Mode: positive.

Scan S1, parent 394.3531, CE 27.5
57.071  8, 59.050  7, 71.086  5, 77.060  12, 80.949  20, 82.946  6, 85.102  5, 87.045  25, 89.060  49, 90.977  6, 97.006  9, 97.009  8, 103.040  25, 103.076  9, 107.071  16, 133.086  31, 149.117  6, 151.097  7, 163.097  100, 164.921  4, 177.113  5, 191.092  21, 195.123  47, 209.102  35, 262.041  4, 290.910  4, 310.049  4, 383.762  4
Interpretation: Main product ions: 195.123 C8H19O5+, 163.097 C7H15O4+, 103.040 C4H7O3+, 87.045 C4H7O2+. Tentative composition C21H48NO5+. Estimated probability 0.66. The spectrum may be mixed. tR 2.3 min.
Candidates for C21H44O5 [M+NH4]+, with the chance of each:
2-[2-[2-(2-tridecoxyethoxy)ethoxy]ethoxy]ethanol, CCCCCCCCCCCCCOCCOCCOCCOCCO (0.18)
other (0.82)

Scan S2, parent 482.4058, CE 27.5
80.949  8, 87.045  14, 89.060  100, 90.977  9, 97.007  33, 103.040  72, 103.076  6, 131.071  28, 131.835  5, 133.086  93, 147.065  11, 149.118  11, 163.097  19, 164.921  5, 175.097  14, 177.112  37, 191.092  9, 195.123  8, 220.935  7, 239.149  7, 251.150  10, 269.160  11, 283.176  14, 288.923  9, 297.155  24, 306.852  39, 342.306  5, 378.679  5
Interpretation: Assigned ions: 163.097 C7H15O4+, 131.071 C6H11O3+, 103.040 C4H7O3+. Tentative composition C25H56NO7+. Estimated probability 0.56. The spectrum may be mixed. tR 2.2 min.
Candidates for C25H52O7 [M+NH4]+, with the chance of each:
CCCCCCCCCCCCCOCCOCCOCCOCCOCCOCCO (0.26)
CCCCCCCCCCCC(C)OCCOCCOCCOCCOCCOCCO (in silico) (0.03)
other (0.71)

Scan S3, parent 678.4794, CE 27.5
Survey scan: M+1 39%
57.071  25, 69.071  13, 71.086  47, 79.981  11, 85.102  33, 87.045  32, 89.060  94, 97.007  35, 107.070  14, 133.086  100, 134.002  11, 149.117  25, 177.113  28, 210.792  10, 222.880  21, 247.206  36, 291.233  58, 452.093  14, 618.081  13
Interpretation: Fragments: 291.233 C19H31O2+, 247.206 C17H27O+, 133.086 C6H13O3+, 89.060 C4H9O2+, 85.102 C6H13+, 71.086 C5H11+. [M+NH4]+ of C35H64O11; a weak lead is CC(C)CCCCCCc1ccc(OCCOCCOCCOCCOCCOCCOCCOCCOCCOCCO)cc1 or something close to it. Likely class: Phenol ethers. Estimated probability 0.52. tR 2.2 min.
Candidates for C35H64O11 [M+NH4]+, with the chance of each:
CCCCCCCCCc1ccc(OCCOCCOCCOCCOCCOCCOCCOCCOCCOCCO)cc1 (0.29)
CCCCCCC(C)(C)c1ccc(OCCOCCOCCOCCOCCOCCOCCOCCOCCOCCO)cc1 (0.14)
CC(C)C(C)CC(C)(C)c1ccc(OCCOCCOCCOCCOCCOCCOCCOCCOCCOCCO)cc1 (0.06)
CC(C)CCCCCCc1ccc(OCCOCCOCCOCCOCCOCCOCCOCCOCCOCCO)cc1 (0.03)
other (0.48)

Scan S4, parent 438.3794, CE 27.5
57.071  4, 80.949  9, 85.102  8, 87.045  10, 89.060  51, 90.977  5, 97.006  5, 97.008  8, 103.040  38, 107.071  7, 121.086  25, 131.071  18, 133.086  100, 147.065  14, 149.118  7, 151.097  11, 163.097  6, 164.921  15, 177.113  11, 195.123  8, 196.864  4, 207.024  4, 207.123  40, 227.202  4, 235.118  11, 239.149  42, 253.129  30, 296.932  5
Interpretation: Fragment formulas: 239.149 C10H23O6+, 207.123 C9H19O5+. Tentative composition C23H52NO6+. Estimated probability 0.58. The spectrum may be mixed. tR 2.1 min.
Candidates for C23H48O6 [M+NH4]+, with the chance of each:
2-[2-[2-[2-(2-tridecoxyethoxy)ethoxy]ethoxy]ethoxy]ethanol, CCCCCCCCCCCCCOCCOCCOCCOCCOCCO (0.38)
other (0.62)

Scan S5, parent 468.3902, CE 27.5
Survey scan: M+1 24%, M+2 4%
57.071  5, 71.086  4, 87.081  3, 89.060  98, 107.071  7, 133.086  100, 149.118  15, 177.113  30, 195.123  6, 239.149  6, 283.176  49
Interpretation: Ion C24H54NO7+, likely [M+NH4]+ of C24H50O7; structure open. Likely class: Organooxygen compounds. Estimated probability 0.79. tR 2.3 min.
Candidates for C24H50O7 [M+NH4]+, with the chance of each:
Hexaethylene glycol monododecyl ether, CCCCCCCCCCCCOCCOCCOCCOCCOCCOCCO (0.19)
other (0.81)

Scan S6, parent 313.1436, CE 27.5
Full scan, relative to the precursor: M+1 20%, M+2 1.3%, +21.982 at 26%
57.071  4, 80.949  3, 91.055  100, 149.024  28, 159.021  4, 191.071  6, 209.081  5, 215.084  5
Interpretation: Main product ions: 149.024 C8H5O3+, 91.055 C7H7+. Likely Benzyl butyl phthalate, CCCCOC(=O)c1ccccc1C(=O)OCc1ccccc1 or a close isomer (C19H20O4, [M+H]+). Likely class: Benzene and substituted derivatives. Estimated probability 0.83. tR 2.2 min.
Candidates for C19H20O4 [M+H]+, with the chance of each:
Benzyl butyl phthalate, CCCCOC(=O)c1ccccc1C(=O)OCc1ccccc1 (0.83)
other (0.17)

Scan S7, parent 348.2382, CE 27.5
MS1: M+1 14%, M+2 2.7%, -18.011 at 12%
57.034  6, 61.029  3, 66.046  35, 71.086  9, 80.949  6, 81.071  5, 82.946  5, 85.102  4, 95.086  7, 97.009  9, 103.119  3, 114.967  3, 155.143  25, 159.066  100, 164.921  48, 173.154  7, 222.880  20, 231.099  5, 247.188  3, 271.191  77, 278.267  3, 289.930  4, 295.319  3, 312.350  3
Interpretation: Tentative composition C17H34NO6+. tR 2.2 min.

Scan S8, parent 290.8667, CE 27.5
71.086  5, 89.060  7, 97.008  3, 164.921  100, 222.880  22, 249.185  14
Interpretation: Likely inorganic or metal-containing ion. Estimated probability 0.80. The spectrum may be mixed. tR 2.2 min.

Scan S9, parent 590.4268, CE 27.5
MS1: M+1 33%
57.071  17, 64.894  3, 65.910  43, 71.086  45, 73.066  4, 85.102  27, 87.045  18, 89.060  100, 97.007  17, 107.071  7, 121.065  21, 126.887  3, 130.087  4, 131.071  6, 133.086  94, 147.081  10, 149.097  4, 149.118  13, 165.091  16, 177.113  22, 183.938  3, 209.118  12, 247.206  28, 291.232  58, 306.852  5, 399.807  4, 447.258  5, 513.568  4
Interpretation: Fragments: 291.232 C19H31O2+, 247.206 C17H27O+, 121.065 C8H9O+, 87.045 C4H7O2+, 85.102 C6H13+, 71.086 C5H11+. [M+NH4]+ of C31H56O9; a weak lead is CCCCCCCCCc1ccc(OCCOCCOCCOCCOCCOCCOCCOCCO)cc1 or something close to it. Likely class: Phenol ethers. Estimated probability 0.53. tR 2.3 min.
Candidates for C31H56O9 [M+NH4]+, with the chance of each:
CCCCCCCCCc1ccc(OCCOCCOCCOCCOCCOCCOCCOCCO)cc1 (0.42)
CCCCCCC(C)(C)c1ccc(OCCOCCOCCOCCOCCOCCOCCOCCO)cc1 (0.07)
CCC(C)CCC(CC)c1ccc(OCCOCCOCCOCCOCCOCCOCCOCCO)cc1 (0.03)
other (0.48)

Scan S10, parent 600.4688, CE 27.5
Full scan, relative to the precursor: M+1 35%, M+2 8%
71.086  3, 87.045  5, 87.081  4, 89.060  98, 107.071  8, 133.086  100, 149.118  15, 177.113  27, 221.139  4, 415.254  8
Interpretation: Peaks explained: 177.113 C8H17O4+, 149.118 C7H17O3+, 133.086 C6H13O3+, 89.060 C4H9O2+. Likely Polidocanol, CCCCCCCCCCCCOCCOCCOCCOCCOCCOCCOCCOCCOCCO or a close isomer (C30H62O10, [M+NH4]+). Estimated probability 0.86. tR 2.2 min.
Candidates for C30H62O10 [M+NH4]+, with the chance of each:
Polidocanol, CCCCCCCCCCCCOCCOCCOCCOCCOCCOCCOCCOCCOCCO (0.86)
other (0.14)

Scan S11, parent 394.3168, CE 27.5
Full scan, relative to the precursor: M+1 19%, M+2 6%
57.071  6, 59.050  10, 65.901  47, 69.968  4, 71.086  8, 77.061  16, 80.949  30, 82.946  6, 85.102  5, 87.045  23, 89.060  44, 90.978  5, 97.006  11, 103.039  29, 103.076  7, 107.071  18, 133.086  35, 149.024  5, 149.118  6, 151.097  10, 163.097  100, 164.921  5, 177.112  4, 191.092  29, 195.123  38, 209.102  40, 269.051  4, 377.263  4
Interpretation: Main product ions: 209.102 C8H17O6+, 163.097 C7H15O4+, 89.060 C4H9O2+. Ion C20H44NO6+, likely [M+NH4]+ of C20H40O6; structure open. Estimated probability 0.87. tR 2.3 min.
Candidates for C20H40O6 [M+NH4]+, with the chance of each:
2-[2-[2-(2-dodecoxyethoxy)ethoxy]ethoxy]acetic acid, CCCCCCCCCCCCOCCOCCOCCOCC(=O)O (0.11)
CCCCCCCCCCCCOC(=O)COCCOCCOCCO (in silico) (0.09)
other (0.80)

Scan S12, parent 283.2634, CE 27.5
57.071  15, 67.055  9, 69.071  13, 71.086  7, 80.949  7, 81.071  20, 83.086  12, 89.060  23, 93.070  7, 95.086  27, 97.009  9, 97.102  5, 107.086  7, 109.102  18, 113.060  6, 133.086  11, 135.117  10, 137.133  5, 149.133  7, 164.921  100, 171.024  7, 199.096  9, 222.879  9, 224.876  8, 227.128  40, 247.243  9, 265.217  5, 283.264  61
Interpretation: Peaks explained: 109.102 C8H13+, 95.086 C7H11+, 81.071 C6H9+. Ion C18H35O2+, likely [M+H]+ of C18H34O2; structure open. The spectrum may be mixed. tR 2.2 min.

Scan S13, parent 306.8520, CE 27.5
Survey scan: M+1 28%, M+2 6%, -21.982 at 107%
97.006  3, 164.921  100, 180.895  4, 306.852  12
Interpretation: Likely inorganic or metal-containing ion. Estimated probability 0.80. tR 2.3 min.

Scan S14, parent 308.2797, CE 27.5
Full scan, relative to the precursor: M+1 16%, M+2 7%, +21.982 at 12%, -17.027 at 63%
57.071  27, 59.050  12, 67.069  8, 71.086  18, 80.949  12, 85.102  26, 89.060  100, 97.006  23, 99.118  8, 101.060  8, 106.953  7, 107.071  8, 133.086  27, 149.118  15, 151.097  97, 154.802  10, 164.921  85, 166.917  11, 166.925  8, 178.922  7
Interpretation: Fragment formulas: 151.097 C6H15O4+, 149.118 C7H17O3+, 85.102 C6H13+, 71.086 C5H11+, 59.050 C3H7O+, 57.071 C4H9+. Ion C16H38NO4+, likely [M+NH4]+ of C16H34O4; structure open. Likely class: Organooxygen compounds. Estimated probability 0.85. tR 2.2 min.
Candidates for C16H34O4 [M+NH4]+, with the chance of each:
2-[2-(2-decoxyethoxy)ethoxy]ethanol, CCCCCCCCCCOCCOCCOCCO (0.22)
2-[2-(2-decan-2-yloxyethoxy)ethoxy]ethanol, CCCCCCCCC(C)OCCOCCOCCO (0.16)
2-[2-[2-(3-methylnonoxy)ethoxy]ethoxy]ethanol, CCCCCCC(C)CCOCCOCCOCCO (0.03)
2-[2-(2-decan-3-yloxyethoxy)ethoxy]ethanol, CCCCCCCC(CC)OCCOCCOCCO (0.03)
other (0.56)

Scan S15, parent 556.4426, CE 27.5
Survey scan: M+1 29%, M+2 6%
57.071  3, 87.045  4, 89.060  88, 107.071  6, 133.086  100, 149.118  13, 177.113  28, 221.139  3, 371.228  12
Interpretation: Fragments: 133.086 C6H13O3+, 89.060 C4H9O2+. [M+NH4]+ of C28H58O9; a weak lead is Octaethylene glycol monododecyl ether, CCCCCCCCCCCCOCCOCCOCCOCCOCCOCCOCCOCCO or something close to it. Likely class: Organooxygen compounds. Estimated probability 0.70. tR 2.2 min.
Candidates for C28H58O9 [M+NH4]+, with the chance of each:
Octaethylene glycol monododecyl ether, CCCCCCCCCCCCOCCOCCOCCOCCOCCOCCOCCOCCO (0.70)
other (0.30)

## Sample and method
Source: Homo sapiens
Instrument: Thermo Q Exactive Orbitrap
Material: Adipocyte spheroids
Treatment: adipogenic differentiation cocktail
Strain: TERT-hWA
Time: day 0
Extract: hexane phase
Method: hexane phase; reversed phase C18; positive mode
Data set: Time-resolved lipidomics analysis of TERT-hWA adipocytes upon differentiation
